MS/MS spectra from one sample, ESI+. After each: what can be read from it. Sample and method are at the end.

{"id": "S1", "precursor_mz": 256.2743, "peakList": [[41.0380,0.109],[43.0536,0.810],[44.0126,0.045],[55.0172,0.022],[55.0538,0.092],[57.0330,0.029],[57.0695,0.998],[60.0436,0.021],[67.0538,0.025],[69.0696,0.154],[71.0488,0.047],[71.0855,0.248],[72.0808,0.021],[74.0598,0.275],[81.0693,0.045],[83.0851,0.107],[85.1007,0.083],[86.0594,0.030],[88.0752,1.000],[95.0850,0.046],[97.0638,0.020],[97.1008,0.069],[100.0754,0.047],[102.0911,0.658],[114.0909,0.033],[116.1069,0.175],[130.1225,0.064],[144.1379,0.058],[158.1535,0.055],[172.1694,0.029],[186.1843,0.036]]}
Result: Low-mass fragments fit 97.1008 C7H13+, 85.1007 C6H13+, 83.0851 C6H11+, 71.0855 C5H11+, 69.0696 C5H9+, 57.0695 C4H9+, 55.0538 C4H7+, 43.0536 C3H7+, 41.0380 C3H5+. Elutes at 4.2 min.

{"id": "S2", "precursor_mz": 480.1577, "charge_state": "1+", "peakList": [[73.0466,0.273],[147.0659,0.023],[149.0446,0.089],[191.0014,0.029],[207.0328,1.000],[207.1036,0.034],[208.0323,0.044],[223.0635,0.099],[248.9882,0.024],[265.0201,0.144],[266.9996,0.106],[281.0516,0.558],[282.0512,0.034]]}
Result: Reads as siloxane background ion. Elutes at 4.4 min.

{"id": "S3", "precursor_mz": 313.2742, "charge_state": "1+", "peakList": [[43.0536,0.466,"C3H7+"],[57.0331,0.511,"C3H5O+"],[57.0691,1.000,"C4H9+"],[67.0537,0.196,"C5H7+"],[69.0682,0.095],[71.0853,0.484,"C5H11+"],[81.0700,0.167,"C6H9+"],[83.0847,0.155,"C6H11+"],[85.0636,0.069,"C5H9O+"],[85.1008,0.507,"C6H13+"],[89.0583,0.066],[95.0855,0.213,"C7H11+"],[97.1014,0.113,"C7H13+"],[99.1177,0.099,"C7H15+"],[107.0854,0.076,"C8H11+"],[109.1012,0.203,"C8H13+"],[123.1135,0.038],[135.1142,0.056],[159.1133,0.044],[161.1317,0.104,"C12H17+"],[257.2480,0.071,"C16H33O2+"],[303.2069,0.024],[313.2745,0.251,"C19H37O3+ (precursor)"]]}
Result: Probably MG 16:0, C19H38O4, as [M+H-H2O]+. Elutes at 4.3 min.

{"id": "S4", "precursor_mz": 268.2645, "charge_state": "1+", "peakList": [[41.0378,0.493,"C3H5+"],[42.0411,0.024],[43.0172,0.052,"C2H3O+"],[43.0538,0.804,"C3H7+"],[44.0126,0.165,"CH2NO+"],[55.0182,0.118,"C3H3O+"],[55.0539,1.000,"C4H7+"],[57.0695,0.486,"C4H9+"],[58.0639,0.032],[67.0540,0.216,"C5H7+"],[69.0693,0.455,"C5H9+"],[71.0852,0.046,"C5H11+"],[72.0798,0.031],[77.0380,0.061,"C6H5+"],[79.0541,0.110,"C6H7+"],[81.0694,0.086,"C6H9+"],[83.0490,0.032],[83.0851,0.084,"C6H11+"],[86.0597,0.049,"C4H8NO+"],[91.0533,0.032],[93.0695,0.089,"C7H9+"],[95.0851,0.047,"C7H11+"],[97.0648,0.041,"C6H9O+"],[97.1016,0.029],[100.0747,0.031],[107.0868,0.041]]}
Result: Composition C17H34NO+; not identified further. A better scan would help confirm this. Elutes at 4.0 min.

{"id": "S5", "precursor_mz": 280.2661, "charge_state": "1+", "peakList": [[55.0542,0.074,"C4H7+"],[57.0697,0.144,"C4H9+"],[67.0536,0.154,"C5H7+"],[69.0692,0.175,"C5H9+"],[81.0695,0.283,"C6H9+"],[83.0850,0.202,"C6H11+"],[95.0850,0.292,"C7H11+"],[97.1009,0.169,"C7H13+"],[100.0750,0.074,"C5H10NO+"],[109.1009,0.335,"C8H13+"],[111.1170,0.076,"C8H15+"],[114.0910,0.117,"C6H12NO+"],[119.0852,0.076,"C9H11+"],[121.1009,0.093,"C9H13+"],[123.1169,0.230,"C9H15+"],[128.1057,0.066,"C7H14NO+"],[133.1005,0.115,"C10H13+"],[135.1167,0.226,"C10H15+"],[137.1322,0.115,"C10H17+"],[139.1119,0.068,"C9H15O+"],[142.1219,0.070,"C8H16NO+"],[147.1161,0.111,"C11H15+"],[149.1317,0.168,"C11H17+"],[151.1477,0.078,"C11H19+"],[161.1319,0.149],[163.1471,0.143,"C12H19+"],[165.1638,0.144,"C12H21+"],[170.1536,0.090,"C10H20NO+"],[175.1476,0.096],[179.1790,0.107,"C13H23+"],[184.1693,0.118,"C11H22NO+"],[189.1639,0.091],[198.1855,0.065,"C12H24NO+"],[245.2262,0.701,"C18H29+"],[263.2369,1.000,"C18H31O+"],[280.2632,0.893,"C18H34NO+ (precursor)"]]}
Result: Probably FA 18:2 amide, C18H33NO, as [M+H]+. Elutes at 4.0 min.

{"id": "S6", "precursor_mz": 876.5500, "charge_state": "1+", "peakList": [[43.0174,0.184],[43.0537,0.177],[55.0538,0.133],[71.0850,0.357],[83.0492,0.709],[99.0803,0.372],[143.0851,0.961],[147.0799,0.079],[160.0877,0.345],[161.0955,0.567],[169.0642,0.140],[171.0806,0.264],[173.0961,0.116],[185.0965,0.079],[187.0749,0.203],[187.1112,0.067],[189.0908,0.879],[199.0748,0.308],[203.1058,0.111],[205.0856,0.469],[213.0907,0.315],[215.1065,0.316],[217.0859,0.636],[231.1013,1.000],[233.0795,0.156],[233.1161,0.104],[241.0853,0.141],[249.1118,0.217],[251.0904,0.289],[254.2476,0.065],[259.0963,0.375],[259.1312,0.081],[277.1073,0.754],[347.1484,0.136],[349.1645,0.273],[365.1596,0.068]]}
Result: Low-mass fragments fit 143.0851 C11H11+, 71.0850 C5H11+, 55.0538 C4H7+, 43.0537 C3H7+, 43.0174 C2H3O+. Elutes at 3.6 min.

{"id": "S7", "precursor_mz": 304.2617, "charge_state": "1+", "peakList": [[91.0531,1.000,"C7H7+"],[141.0610,0.047],[263.1090,0.256],[295.1347,0.033]]}
Result: Ion C18H35NNaO+, likely [M+Na]+ of C18H35NO; structure open. Another ion of the same compound would help confirm this. Elutes at 4.5 min.

{"id": "S8", "precursor_mz": 392.3142, "charge_state": "1+", "peakList": [[81.0180,1.000],[81.0432,0.046],[81.0640,0.029],[88.0760,0.032],[94.0255,0.396,"C3H5NNaO+"],[95.0348,0.027],[108.0411,0.059,"C4H7NNaO+"],[136.0721,0.095,"C6H11NNaO+"],[137.0799,0.038],[139.0703,0.027],[150.0897,0.083,"C9H12NO+"],[151.0945,0.071],[164.1037,0.085,"C8H15NNaO+"],[178.0811,0.027],[178.1205,0.119,"C9H17NNaO+"],[179.1250,0.026],[192.1339,0.171,"C10H19NNaO+"],[193.1423,0.039],[199.0283,0.034],[206.1493,0.068],[220.1684,0.054],[221.1744,0.177],[231.0993,0.027],[250.1767,0.049,"C13H25NNaO2+"],[262.1768,0.083,"C14H25NNaO2+"],[276.1926,0.889,"C15H27NNaO2+"],[276.2550,0.033],[277.1934,0.021],[290.2092,0.081,"C16H29NNaO2+"],[346.2719,0.022],[374.3027,0.142,"C22H41NNaO2+"],[392.3137,0.146,"C22H43NNaO3+ (precursor)"]]}
Result: Best ion formula, uncertain: C22H43NNaO3+. Elutes at 3.9 min.

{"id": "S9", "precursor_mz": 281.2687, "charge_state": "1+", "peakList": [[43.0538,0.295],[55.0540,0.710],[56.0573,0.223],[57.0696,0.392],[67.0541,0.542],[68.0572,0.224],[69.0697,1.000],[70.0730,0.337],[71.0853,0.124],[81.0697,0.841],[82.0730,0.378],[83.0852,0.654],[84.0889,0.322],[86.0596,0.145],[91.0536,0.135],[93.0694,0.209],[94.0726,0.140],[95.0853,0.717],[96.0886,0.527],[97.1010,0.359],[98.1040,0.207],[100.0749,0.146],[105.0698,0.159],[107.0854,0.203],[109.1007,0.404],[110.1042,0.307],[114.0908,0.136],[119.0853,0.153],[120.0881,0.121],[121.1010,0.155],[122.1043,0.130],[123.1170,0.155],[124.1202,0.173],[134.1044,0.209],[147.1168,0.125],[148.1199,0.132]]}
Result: A weak lead: FA 18:2 amide, C18H33NO, [M+H]+. The selected precursor is its M+1 isotope peak. Elutes at 3.8 min.

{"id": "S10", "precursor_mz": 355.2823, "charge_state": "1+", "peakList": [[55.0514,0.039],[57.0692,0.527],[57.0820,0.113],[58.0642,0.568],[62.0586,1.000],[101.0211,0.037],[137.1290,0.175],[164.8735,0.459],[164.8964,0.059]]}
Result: Best ion formula, uncertain: C21H39O4+. A better scan would help confirm this. Much of the strong signal is not assigned to this ion. Elutes at 4.3 min.

{"id": "S11", "precursor_mz": 477.2490, "charge_state": "1+", "peakList": [[57.0691,0.142,"C4H9+"],[71.0845,0.160,"C5H11+"],[83.0496,0.097,"C5H7O+"],[99.0798,0.512,"C6H11O+"],[143.0846,0.494,"C11H11+"],[160.0870,0.192,"C11H12O+•"],[161.0953,0.138,"C11H13O+"],[169.0634,0.196,"C12H9O+"],[169.0998,0.064,"C13H13+"],[171.0785,0.149],[187.0752,0.268,"C12H11O2+"],[189.0904,0.378,"C12H13O2+"],[195.0793,0.057,"C14H11O+"],[197.0941,0.087,"C14H13O+"],[199.0742,0.382,"C13H11O2+"],[205.0850,0.149,"C12H13O3+"],[213.0909,0.081,"C14H13O2+"],[215.1065,0.583,"C14H15O2+"],[217.0855,0.449,"C13H13O3+"],[229.0815,0.100],[231.0999,0.380,"C14H15O3+"],[233.0810,0.138,"C13H13O4+"],[241.0870,0.192,"C15H13O3+"],[251.0901,0.322,"C13H15O5+"],[259.0960,0.448,"C15H15O4+"],[259.1711,0.189],[260.0976,0.092],[277.1065,1.000,"C15H17O5+"],[277.1934,0.055,"C21H25+"],[333.1696,0.543,"C19H25O5+"],[347.1447,0.076],[349.1637,0.264,"C19H25O6+"],[361.1631,0.153,"C20H25O6+"],[379.1764,0.288,"C20H27O7+"],[406.2206,0.100],[477.2458,0.335,"C26H37O8+ (precursor)"]]}
Result: Best ion formula, uncertain: C26H37O8+. Elutes at 3.8 min.

{"id": "S12", "precursor_mz": 350.2671, "charge_state": "1+", "peakList": [[90.9748,0.049],[95.0335,0.049],[151.0713,0.042,"C7H12NaO2+"],[151.0957,0.052],[153.0526,0.022],[194.1153,1.000,"C9H17NNaO2+"],[195.1169,0.021],[208.1300,0.600,"C10H19NNaO2+"],[209.1330,0.022],[222.1467,0.140,"C11H21NNaO2+"],[224.1234,0.032],[236.1633,0.043],[247.2394,0.049],[267.0359,0.035],[281.0451,0.048],[304.2605,0.025],[350.2671,0.888,"C19H37NNaO3+ (precursor)"]]}
Result: Best ion formula, uncertain: C19H37NNaO3+. Elutes at 4.5 min.

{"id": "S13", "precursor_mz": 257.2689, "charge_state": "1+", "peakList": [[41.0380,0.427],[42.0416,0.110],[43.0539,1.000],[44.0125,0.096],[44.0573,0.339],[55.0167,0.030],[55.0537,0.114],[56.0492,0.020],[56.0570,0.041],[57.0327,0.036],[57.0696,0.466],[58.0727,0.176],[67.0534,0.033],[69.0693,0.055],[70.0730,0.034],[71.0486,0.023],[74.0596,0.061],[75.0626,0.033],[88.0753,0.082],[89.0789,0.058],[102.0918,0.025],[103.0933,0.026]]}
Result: Low-mass fragments fit 57.0696 C4H9+, 55.0537 C4H7+, 43.0539 C3H7+, 41.0380 C3H5+. Tentative formulas, best first: C14H33N4+ 0.09. Elutes at 4.2 min.

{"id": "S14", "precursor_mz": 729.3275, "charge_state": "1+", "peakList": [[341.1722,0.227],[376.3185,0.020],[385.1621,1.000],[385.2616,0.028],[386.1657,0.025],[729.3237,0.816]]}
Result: Tentative formulas, best first: C30H53N2O18+ 0.11. Elutes at 3.8 min.

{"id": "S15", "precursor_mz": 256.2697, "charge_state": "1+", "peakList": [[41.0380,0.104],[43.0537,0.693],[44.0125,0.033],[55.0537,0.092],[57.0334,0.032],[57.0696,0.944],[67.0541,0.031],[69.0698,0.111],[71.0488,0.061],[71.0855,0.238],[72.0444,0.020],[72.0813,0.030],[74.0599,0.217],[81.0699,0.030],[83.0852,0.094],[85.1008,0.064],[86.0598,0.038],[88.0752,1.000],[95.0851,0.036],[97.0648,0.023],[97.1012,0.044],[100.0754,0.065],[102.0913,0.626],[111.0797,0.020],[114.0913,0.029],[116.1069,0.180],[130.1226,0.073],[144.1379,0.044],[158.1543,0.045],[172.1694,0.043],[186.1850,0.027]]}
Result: Low-mass fragments fit 55.0537 C4H7+, 43.0537 C3H7+, 41.0380 C3H5+. Elutes at 4.2 min.

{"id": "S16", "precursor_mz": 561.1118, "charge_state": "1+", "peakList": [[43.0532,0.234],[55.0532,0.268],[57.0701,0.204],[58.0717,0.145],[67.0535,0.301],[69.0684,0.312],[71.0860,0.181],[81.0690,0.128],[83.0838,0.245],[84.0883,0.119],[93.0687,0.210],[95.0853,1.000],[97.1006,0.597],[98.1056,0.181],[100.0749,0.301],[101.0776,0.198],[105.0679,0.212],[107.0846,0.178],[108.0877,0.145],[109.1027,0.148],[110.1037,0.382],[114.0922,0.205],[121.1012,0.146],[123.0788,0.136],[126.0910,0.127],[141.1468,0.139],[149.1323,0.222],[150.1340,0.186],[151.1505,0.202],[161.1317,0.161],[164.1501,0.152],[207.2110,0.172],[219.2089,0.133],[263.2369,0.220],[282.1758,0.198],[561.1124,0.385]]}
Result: Low-mass fragments fit 161.1317 C12H17+, 149.1323 C11H17+, 121.1012 C9H13+, 97.1006 C7H13+, 95.0853 C7H11+, 71.0860 C5H11+, 67.0535 C5H7+, 57.0701 C4H9+, 55.0532 C4H7+, 43.0532 C3H7+. Elutes at 3.9 min.

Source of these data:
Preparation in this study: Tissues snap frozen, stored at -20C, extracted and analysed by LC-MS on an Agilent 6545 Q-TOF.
Run type: standard
Material: thapsigargicin
Title: Thapsia Chemical Defense
MassIVE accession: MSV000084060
